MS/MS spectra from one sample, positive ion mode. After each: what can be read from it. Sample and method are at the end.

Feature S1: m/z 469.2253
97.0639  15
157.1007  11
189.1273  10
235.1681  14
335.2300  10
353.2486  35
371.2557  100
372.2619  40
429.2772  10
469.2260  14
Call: Small ions: 157.1007 C12H13+. RT 305 s.

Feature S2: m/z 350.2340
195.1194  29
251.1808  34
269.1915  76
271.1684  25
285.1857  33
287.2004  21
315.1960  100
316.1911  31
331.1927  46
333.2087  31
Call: Precursor loses NH3 to 333.2087, H2O + NH3 to 315.1960. RT 306 s.

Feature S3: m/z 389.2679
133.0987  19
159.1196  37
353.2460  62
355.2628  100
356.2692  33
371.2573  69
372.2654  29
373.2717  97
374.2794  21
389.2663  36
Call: The ion is C24H37O4+. RT 309 s.

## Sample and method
Species: Mus musculus
Instrument: maXis
Study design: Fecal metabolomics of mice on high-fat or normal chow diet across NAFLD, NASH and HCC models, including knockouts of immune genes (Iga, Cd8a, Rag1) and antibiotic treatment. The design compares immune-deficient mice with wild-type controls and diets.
Antibiotics: none
Method: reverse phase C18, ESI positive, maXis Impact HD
Genotype: Cd8a knockout
Extract: ethanol-water (9:1)
Health: FVB NASH driven HCC, CD8ko
Material: feces
Treatment: high-fat diet
Time: 4 months
Strain: FVB
Data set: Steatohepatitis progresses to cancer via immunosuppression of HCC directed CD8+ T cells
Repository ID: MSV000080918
